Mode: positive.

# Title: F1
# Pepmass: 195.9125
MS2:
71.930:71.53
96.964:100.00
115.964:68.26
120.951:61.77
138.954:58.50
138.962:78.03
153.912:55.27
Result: Likely inorganic or metal-containing ion. A better scan would help confirm this. Eluted at 5.5 min. Collision energy 15.

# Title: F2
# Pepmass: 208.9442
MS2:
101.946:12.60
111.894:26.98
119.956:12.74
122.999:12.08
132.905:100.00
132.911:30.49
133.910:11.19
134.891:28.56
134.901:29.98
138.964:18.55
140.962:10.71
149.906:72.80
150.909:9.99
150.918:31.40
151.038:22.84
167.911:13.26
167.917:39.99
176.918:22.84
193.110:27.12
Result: Likely inorganic or metal-containing ion. A better scan would help confirm this. Eluted at 5.6 min. Collision energy 15.

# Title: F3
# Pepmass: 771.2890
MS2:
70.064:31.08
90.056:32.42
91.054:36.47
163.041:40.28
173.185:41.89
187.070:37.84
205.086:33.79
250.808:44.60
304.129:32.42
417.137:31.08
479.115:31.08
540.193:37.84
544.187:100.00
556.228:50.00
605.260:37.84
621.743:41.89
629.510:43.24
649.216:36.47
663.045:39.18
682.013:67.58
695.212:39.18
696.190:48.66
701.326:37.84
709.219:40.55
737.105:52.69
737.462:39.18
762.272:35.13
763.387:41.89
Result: Formula: undetermined. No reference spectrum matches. The spectrum may be mixed. Eluted at 5.6 min. Collision energy 15.

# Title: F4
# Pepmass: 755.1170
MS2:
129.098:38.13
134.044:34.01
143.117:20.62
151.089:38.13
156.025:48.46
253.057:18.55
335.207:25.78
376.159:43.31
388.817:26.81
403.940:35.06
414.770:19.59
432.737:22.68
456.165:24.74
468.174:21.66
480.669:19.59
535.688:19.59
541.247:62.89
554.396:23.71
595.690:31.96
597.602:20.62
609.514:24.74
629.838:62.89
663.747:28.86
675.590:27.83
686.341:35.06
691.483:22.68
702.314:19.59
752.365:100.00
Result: Likely multiply charged ion. This ion alone may not settle the call. The spectrum may be mixed. Eluted at 5.6 min. Collision energy 15.

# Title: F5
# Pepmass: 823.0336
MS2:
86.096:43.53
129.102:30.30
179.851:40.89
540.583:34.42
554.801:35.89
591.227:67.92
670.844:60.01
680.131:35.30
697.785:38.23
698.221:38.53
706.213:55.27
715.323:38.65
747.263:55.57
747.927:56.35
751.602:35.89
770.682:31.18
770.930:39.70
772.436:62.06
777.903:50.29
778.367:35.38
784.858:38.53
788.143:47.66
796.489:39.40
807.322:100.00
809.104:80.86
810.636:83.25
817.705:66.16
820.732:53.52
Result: Formula: undetermined. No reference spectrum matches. The spectrum may be mixed. Eluted at 7.0 min. Collision energy 15.

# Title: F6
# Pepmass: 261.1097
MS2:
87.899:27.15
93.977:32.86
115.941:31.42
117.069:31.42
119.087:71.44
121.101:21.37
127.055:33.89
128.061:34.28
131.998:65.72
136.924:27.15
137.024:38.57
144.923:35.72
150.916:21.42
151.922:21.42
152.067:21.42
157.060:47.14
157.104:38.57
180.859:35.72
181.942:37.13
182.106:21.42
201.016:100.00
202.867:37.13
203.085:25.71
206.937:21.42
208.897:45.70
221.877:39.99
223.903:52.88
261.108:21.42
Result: Formula: undetermined. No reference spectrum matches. Eluted at 7.2 min. Collision energy 15.

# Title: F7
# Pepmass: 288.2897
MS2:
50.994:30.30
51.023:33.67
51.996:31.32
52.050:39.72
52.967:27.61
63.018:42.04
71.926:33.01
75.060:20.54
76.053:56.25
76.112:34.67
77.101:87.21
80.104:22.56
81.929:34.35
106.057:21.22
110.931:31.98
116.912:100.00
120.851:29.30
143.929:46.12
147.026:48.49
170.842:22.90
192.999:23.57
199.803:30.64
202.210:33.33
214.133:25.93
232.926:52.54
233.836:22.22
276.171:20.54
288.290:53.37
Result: Formula: undetermined. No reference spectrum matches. Eluted at 7.3 min. Collision energy 15.

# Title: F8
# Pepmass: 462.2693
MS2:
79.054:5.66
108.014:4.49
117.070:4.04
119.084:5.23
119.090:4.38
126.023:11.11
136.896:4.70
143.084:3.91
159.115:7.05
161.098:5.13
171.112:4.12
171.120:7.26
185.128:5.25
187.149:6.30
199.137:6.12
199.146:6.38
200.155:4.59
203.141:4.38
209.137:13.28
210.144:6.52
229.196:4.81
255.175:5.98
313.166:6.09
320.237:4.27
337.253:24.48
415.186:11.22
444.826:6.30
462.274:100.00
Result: Formula: undetermined. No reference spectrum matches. Eluted at 7.3 min. Collision energy 15.

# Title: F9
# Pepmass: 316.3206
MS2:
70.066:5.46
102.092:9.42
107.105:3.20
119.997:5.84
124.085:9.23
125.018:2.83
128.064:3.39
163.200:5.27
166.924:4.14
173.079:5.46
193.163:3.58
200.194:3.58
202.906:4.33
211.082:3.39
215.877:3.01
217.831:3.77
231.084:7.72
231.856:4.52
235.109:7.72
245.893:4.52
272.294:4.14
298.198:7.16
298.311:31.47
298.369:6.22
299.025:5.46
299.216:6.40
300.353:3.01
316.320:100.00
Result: Ion formula probably C19H42NO2+. Eluted at 7.9 min. Collision energy 15.

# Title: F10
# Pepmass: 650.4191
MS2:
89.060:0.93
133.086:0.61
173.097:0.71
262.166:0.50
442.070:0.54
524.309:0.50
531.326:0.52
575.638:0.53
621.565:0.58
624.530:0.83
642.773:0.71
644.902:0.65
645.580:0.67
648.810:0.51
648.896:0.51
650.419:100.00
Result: Likely multiply charged ion. This ion alone may not settle the call. The spectrum may be mixed. Eluted at 9.1 min. Collision energy 15.

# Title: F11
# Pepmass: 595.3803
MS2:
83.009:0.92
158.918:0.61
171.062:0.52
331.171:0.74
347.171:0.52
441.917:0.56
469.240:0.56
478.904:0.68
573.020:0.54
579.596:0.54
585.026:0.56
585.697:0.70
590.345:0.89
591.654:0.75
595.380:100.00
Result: Ion formula probably C31H56NaO9+. A better scan would help confirm this. Eluted at 9.3 min. Collision energy 15.

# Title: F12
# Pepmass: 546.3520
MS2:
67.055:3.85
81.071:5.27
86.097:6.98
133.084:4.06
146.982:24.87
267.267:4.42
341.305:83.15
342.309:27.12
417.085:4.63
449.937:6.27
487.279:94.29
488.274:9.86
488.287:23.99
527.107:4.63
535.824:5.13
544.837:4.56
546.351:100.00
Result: Tentatively the lipid LPC 18:0 or its isomer PC O-18:0 (C26H54NO7P, [M+Na]+). Eluted at 9.4 min. Collision energy 15.
Peaks:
- 546.351 C26H54NNaO7P+ (precursor)
- 488.274 C22H44NNaO7P+
- 487.279 C23H45NaO7P+
- 341.305 C21H41O3+
- 267.267 C18H35O+
- 146.982 C2H5NaO4P+
- 86.097 C5H12N+
- 81.071 C6H9+
- 67.055 C5H7+

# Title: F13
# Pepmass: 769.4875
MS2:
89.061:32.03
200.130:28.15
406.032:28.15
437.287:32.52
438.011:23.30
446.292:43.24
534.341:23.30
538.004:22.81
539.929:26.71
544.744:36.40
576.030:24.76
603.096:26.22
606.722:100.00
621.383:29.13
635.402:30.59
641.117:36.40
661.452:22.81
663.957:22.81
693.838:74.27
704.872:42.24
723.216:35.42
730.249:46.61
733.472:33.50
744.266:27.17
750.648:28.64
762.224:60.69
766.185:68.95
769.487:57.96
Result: Precursor loses 2 H2O to 733.472. Formula: undetermined. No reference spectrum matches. The spectrum may be mixed. Eluted at 12.0 min. Collision energy 15.

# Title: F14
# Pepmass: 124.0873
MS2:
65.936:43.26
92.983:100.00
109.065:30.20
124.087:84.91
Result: Composition C6H10N3+; not identified further. A better scan would help confirm this. Eluted at 12.9 min. Collision energy 15.

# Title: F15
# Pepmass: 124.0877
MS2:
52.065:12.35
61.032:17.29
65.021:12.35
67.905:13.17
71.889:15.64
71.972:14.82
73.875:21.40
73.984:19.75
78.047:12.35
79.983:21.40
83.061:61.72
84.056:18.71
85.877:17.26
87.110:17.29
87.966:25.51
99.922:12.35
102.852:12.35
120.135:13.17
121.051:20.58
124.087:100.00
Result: Precursor loses C2H6O to 78.047. Formula: undetermined. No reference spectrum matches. Eluted at 13.0 min. Collision energy 15.

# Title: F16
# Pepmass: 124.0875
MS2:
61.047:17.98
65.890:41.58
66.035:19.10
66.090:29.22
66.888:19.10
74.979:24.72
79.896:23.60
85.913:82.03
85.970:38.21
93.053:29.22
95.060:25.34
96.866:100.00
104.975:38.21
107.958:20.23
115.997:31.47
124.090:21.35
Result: Ion formula probably C6H10N3+. A better scan would help confirm this. Much of the strong signal is not assigned to this ion. Eluted at 13.1 min. Collision energy 15.

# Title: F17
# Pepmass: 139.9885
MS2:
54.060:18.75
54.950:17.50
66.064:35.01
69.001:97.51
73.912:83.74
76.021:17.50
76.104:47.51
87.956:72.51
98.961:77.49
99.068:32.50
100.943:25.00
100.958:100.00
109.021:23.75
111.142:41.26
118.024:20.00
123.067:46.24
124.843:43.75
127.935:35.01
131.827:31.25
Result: Likely inorganic or metal-containing ion. A better scan would help confirm this. Eluted at 13.6 min. Collision energy 15.

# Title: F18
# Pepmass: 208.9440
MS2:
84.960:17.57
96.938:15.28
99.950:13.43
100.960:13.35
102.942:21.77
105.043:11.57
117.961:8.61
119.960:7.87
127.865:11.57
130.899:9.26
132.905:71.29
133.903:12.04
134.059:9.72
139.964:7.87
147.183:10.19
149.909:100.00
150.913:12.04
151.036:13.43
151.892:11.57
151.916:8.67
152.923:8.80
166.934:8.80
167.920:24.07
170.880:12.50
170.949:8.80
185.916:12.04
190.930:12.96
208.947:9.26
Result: Likely inorganic or metal-containing ion. A better scan would help confirm this. The spectrum may be mixed. Eluted at 13.8 min. Collision energy 15.

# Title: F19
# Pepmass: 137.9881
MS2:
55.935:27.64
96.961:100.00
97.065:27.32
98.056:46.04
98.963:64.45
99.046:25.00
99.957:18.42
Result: Likely inorganic or metal-containing ion. A better scan would help confirm this. Eluted at 13.8 min. Collision energy 15.

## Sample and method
Instrument: Waters SYNAPT G2-S
